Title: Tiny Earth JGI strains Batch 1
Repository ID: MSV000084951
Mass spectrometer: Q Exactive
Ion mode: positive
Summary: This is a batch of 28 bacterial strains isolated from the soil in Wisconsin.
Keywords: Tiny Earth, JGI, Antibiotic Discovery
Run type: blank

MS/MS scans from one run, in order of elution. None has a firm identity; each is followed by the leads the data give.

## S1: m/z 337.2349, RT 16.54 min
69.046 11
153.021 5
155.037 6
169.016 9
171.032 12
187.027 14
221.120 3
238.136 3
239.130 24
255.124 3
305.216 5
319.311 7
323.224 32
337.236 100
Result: Composition C18H34NaO4+; not identified further. This ion alone may not settle the call.

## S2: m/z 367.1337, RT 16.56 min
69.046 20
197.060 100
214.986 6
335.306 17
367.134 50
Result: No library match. Formula candidates: C17H23N2O5S+ (score 0.11, explains 54%). Small ions: 69.046 C3H5N2+.

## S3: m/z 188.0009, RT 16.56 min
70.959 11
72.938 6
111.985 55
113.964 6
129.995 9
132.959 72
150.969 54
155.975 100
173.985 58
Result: Likely inorganic or metal-containing ion.

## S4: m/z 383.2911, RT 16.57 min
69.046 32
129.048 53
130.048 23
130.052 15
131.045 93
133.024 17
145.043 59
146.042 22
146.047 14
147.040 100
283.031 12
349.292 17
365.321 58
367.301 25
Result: Ion formula probably C21H39N2O4+.

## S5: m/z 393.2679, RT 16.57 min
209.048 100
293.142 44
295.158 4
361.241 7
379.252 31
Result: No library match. Formula candidates: C20H41O5S+ (score 0.40, explains 66%).

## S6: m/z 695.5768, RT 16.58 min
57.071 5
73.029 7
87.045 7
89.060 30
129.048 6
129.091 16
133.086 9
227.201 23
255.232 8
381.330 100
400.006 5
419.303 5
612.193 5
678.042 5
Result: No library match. No confident formula. Small ions: 129.091 C7H13O2+, 89.060 C4H9O2+, 87.045 C4H7O2+, 73.029 C3H5O2+, 57.071 C4H9+. Often a marker: 89.060 (polyethylene glycol unit); isomers are possible.

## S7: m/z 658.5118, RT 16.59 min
57.071 32 C4H9+
71.086 28 C5H11+
73.029 4 C3H5O2+
73.066 5 C4H9O+
85.102 25 C6H13+
87.045 22 C4H7O2+
89.060 100 C4H9O2+
117.092 4 C6H13O2+
133.086 67 C6H13O3+
177.112 20 C8H17O4+
227.200 16
255.232 30 C16H31O2+
263.165 5 C16H23O3+
472.954 4
Result: [M+NH4]+ of C33H68O11; a weak lead is C13-Alcohol-10-ethoxylate, CCCCCCCCCCCCCOCCOCCOCCOCCOCCOCCOCCOCCOCCOCCO or something close to it. Class: Organooxygen compounds.
Chance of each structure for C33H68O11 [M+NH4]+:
- C13-Alcohol-10-ethoxylate, CCCCCCCCCCCCCOCCOCCOCCOCCOCCOCCOCCOCCOCCOCCO 0.38
- CC(C)CCCCCCCCCCOCCOCCOCCOCCOCCOCCOCCOCCOCCOCCO 0.04
- other 0.58

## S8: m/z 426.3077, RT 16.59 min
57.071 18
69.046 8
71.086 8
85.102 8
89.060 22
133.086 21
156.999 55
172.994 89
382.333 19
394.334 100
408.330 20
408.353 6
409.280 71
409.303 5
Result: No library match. No confident formula. Small ions: 89.060 C4H9O2+, 85.102 C6H13+, 71.086 C5H11+, 69.046 C3H5N2+, 57.071 C4H9+. Often a marker: 89.060 (polyethylene glycol unit); isomers are possible.

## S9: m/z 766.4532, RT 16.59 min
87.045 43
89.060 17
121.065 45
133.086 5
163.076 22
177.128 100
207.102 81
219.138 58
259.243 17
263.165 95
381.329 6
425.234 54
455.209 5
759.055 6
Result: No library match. No confident formula. Small ions: 133.086 C6H13O3+, 121.065 C8H9O+, 89.060 C4H9O2+, 87.045 C4H7O2+. Often a marker: 89.060 (polyethylene glycol unit); isomers are possible.

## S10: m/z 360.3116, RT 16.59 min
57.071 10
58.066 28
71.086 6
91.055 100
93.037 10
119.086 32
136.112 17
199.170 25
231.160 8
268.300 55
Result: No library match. Formula candidates: C20H42NO4+ (score 0.88, explains 83%). Under C20H42NO4+: fragment formulas: 268.300 C18H38N+, 231.160 C12H23O4+, 199.170 C12H23O2+, 119.086 C9H11+, 91.055 C7H7+, 71.086 C5H11+, 57.071 C4H9+.

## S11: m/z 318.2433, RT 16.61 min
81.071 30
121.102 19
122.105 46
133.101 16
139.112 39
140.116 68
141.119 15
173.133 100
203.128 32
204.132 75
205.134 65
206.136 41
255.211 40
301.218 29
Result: Composition C20H32NO2+; not identified further.

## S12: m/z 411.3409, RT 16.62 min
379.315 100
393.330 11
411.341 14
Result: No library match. Formula candidates: C24H47N2OS+ (score 0.52, explains 87%). Top candidate: [M+H]+ of C24H46N2OS. Under C24H47N2OS+: fragment formulas: 393.330 C24H45N2S+, 379.315 C23H43N2S+. Precursor loses H2O to 393.330, CH4O to 379.315.

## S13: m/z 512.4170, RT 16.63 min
57.071 29 C4H9+
59.050 4 C3H7O+
71.086 22 C5H11+
85.102 18 C6H13+
87.045 12 C4H7O2+
89.060 100 C4H9O2+
117.092 4 C6H13O2+
133.086 47 C6H13O3+
177.113 12 C8H17O4+
257.248 9 C16H33O2+
327.203 10 C14H31O8+
495.390 18 C26H55O8+ (NH3 lost)
Result: [M+NH4]+ of C26H54O8; a weak lead is Dodecylheptaglycol, CCCCCCCCCCCCOCCOCCOCCOCCOCCOCCOCCO or something close to it. Class: Organooxygen compounds.
Chance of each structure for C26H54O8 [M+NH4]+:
- Dodecylheptaglycol, CCCCCCCCCCCCOCCOCCOCCOCCOCCOCCOCCO 0.52
- other 0.48

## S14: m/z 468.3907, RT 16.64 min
57.071 31 C4H9+
71.086 28 C5H11+
73.066 6 C4H9O+
85.102 21 C6H13+
87.045 6 C4H7O2+
89.060 100
97.102 4 C7H13+
133.086 54
177.112 16
257.248 8 C16H33O2+
283.175 13 C12H27O7+
451.364 18 C24H51O7+ (NH3 lost)
Result: [M+NH4]+ of C24H50O7; a weak lead is Hexaethylene glycol monododecyl ether, CCCCCCCCCCCCOCCOCCOCCOCCOCCOCCO or something close to it. Class: Organooxygen compounds.
Chance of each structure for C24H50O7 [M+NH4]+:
- Hexaethylene glycol monododecyl ether, CCCCCCCCCCCCOCCOCCOCCOCCOCCOCCO 0.57
- other 0.43

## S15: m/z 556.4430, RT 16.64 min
57.071 24 C4H9+
59.050 5 C3H7O+
69.046 5
71.086 22 C5H11+
73.066 12 C4H9O+
85.102 20 C6H13+
89.060 100 C4H9O2+
117.091 7 C6H13O2+
133.086 52 C6H13O3+
171.014 5 C3H7O8+
177.113 16 C8H17O4+
257.248 7 C16H33O2+
539.417 9 C28H59O9+ (NH3 lost)
Result: Likely Octaethylene glycol monododecyl ether, CCCCCCCCCCCCOCCOCCOCCOCCOCCOCCOCCOCCO or a close isomer (C28H58O9, [M+NH4]+). Class: Organooxygen compounds.
Chance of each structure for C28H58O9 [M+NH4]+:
- Octaethylene glycol monododecyl ether, CCCCCCCCCCCCOCCOCCOCCOCCOCCOCCOCCOCCO 0.73
- other 0.27

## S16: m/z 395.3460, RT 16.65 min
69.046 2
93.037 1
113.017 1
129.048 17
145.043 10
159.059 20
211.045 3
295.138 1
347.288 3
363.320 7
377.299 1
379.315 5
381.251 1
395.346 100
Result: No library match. No confident formula. Precursor loses CH4O to 363.320. Small ions: 69.046 C3H5N2+.

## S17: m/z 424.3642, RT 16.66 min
57.071 27 C4H9+
71.086 25 C5H11+
73.066 5 C4H9O+
85.102 19 C6H13+
89.060 100
133.086 46
171.014 18
177.113 12
239.149 17 C10H23O6+
257.248 4
407.302 11
407.337 31 C22H47O6+ (NH3 lost)
Result: Likely Laureth-5, CCCCCCCCCCCCOCCOCCOCCOCCOCCO or a close isomer (C22H46O6, [M+NH4]+). Class: Organooxygen compounds.
Chance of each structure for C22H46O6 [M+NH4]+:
- Laureth-5, CCCCCCCCCCCCOCCOCCOCCOCCOCCO 0.79
- other 0.21

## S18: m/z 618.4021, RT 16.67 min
87.045 29 C4H7O2+
105.070 6 C8H9+
121.065 13 C8H9O+
135.081 25 C9H11O+
163.076 11 C10H11O2+
177.091 14 C11H13O2+
177.128 79 C12H17O+
191.143 100 C13H19O+
207.102 48 C12H15O3+
219.138 7 C14H19O2+
221.118 26 C13H17O3+
233.154 12 C15H21O2+
263.165 48 C16H23O3+
277.180 77 C17H25O3+
Result: Ion C35H56NO8+, likely [M+NH4]+ of C35H52O8; structure open. Class: Benzene and substituted derivatives.
Chance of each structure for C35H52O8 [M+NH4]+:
- COc1c(C)cc(CCC(=O)OCCOCCOCCOC(=O)CCc2cc(C)c(O)c(C(C)(C)C)c2)cc1C(C)(C)C 0.06
- CCC(C)(C)c1cc(CCC(=O)OCCOCCOCCOC(=O)CCc2cc(C)c(O)c(C(C)(C)C)c2)cc(C)c1O (in silico) 0.05
- Cc1cc(CCC(=O)OCCOCCOCCOC(=O)CCc2cc(C(C)(C)C)c(O)c(C)c2C)cc(C(C)(C)C)c1O (in silico) 0.03
- other 0.86

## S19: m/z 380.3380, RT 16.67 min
57.071 27 C4H9+
71.086 26 C5H11+
85.102 15 C6H13+
89.060 100
133.086 34
177.113 9
195.123 30 C8H19O5+
209.049 13
210.048 12
294.144 8
363.311 40 C20H43O5+ (NH3 lost)
Result: Likely 3,6,9,12-Tetraoxatetracosan-1-ol, CCCCCCCCCCCCOCCOCCOCCOCCO or a close isomer (C20H42O5, [M+NH4]+). Class: Organooxygen compounds.
Chance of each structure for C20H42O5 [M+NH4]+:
- 3,6,9,12-Tetraoxatetracosan-1-ol, CCCCCCCCCCCCOCCOCCOCCOCCO 0.79
- 2-[2-[2-[2-(5-methylundecoxy)ethoxy]ethoxy]ethoxy]ethanol, CCCCCCC(C)CCCCOCCOCCOCCOCCO 0.05
- other 0.16

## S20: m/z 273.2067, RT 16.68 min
69.071 16 C5H9+
81.071 19 C6H9+
93.070 12 C7H9+
95.086 9 C7H11+
97.065 9 C6H9O+
97.102 13 C7H13+
111.117 11 C8H15+
121.102 69 C9H13+
139.112 100 C9H15O+
149.096 18 C10H13O+
185.118 10 C10H17O3+ (C5H12O lost)
203.128 49 C10H19O4+ (C5H10 lost)
217.144 61 C11H21O4+ (C4H8 lost)
259.191 16 C14H27O4+ (CH2 lost)
Result: [M+H]+ of C15H28O4; a weak lead is 10-O-butyl 1-O-methyl decanedioate, CCCCOC(=O)CCCCCCCCC(=O)OC or something close to it. Class: Fatty Acyls.
Chance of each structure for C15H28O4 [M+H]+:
- 10-O-butyl 1-O-methyl decanedioate, CCCCOC(=O)CCCCCCCCC(=O)OC 0.29
- other 0.71

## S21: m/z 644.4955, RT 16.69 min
57.071 40 C4H9+
59.050 5 C3H7O+
71.086 25 C5H11+
73.066 5 C4H9O+
85.102 20 C6H13+
87.045 11 C4H7O2+
89.060 100 C4H9O2+
117.091 4 C6H13O2+
133.086 53 C6H13O3+
177.113 25 C8H17O4+
221.139 4 C10H21O5+
255.232 10 C16H31O2+
257.248 5 C16H33O2+
Result: [M+NH4]+ of C32H66O11; a weak lead is CCCCCCCCCCCCOCCOCCOCCOCCOCCOCCOCCOCCOCCOCCO or something close to it. Class: Organooxygen compounds.
Chance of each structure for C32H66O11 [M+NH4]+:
- CCCCCCCCCCCCOCCOCCOCCOCCOCCOCCOCCOCCOCCOCCO 0.52
- other 0.48

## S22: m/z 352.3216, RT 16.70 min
57.071 16 C4H9+
67.055 39 C5H7+
69.071 19 C5H9+
71.086 14 C5H11+
81.071 66 C6H9+
83.086 28 C6H11+
95.086 83 C7H11+
97.102 23 C7H13+
109.102 46 C8H13+
121.102 16 C9H13+
123.117 28 C9H15+
137.133 13 C10H17+
335.295 100 C22H39O2+ (NH3 lost)
352.322 29 precursor
Result: A weak lead: FA 22:3, C22H38O2, [M+NH4]+.

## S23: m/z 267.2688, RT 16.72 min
55.055 17 C4H7+
57.071 35 C4H9+
67.055 23 C5H7+
69.071 33 C5H9+
71.050 24 C4H7O+
71.086 19 C5H11+
81.071 60 C6H9+
83.086 59 C6H11+
95.086 100 C7H11+
97.102 45 C7H13+
109.102 72 C8H13+
111.117 21 C8H15+
123.117 25 C9H15+
267.269 42 precursor
Result: Composition C18H35O+; not identified further. Class: Fatty Acyls.

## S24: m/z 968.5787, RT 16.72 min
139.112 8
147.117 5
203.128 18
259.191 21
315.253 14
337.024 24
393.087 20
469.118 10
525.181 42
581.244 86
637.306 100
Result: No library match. No confident formula. Small ions: 147.117 C11H15+, 139.112 C9H15O+.

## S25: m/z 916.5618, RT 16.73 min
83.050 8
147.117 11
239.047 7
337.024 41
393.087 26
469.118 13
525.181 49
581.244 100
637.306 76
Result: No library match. No confident formula. Small ions: 147.117 C11H15+, 83.050 C5H7O+.

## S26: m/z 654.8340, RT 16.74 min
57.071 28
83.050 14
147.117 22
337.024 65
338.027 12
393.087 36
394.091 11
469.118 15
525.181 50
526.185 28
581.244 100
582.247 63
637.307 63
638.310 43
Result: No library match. No confident formula. Small ions: 147.117 C11H15+, 83.050 C5H7O+, 57.071 C4H9+.

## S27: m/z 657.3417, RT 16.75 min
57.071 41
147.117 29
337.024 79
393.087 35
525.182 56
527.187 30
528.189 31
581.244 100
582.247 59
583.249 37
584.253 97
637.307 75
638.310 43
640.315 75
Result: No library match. No confident formula. Precursor loses NH3 to 640.315. Small ions: 147.117 C11H15+, 57.071 C4H9+.

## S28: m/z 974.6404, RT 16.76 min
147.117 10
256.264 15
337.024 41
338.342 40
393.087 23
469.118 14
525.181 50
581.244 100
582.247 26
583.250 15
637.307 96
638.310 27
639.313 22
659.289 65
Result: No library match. No confident formula. Small ions: 147.117 C11H15+.

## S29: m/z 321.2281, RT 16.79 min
111.117 15 C8H15+
133.102 9 C10H13+
134.105 9
151.024 16 C4H7O6+
153.040 21 C4H9O6+
167.019 27
169.035 41
185.030 51
235.118 10 C10H19O6+ (C6H14 lost)
237.134 78 C10H21O6+ (C6H12 lost)
253.129 11
258.230 19
303.217 18 C16H31O5+ (H2O lost)
321.228 100 precursor
Result: Ion formula probably C16H33O6+. This spectrum alone may not be enough to confirm it.
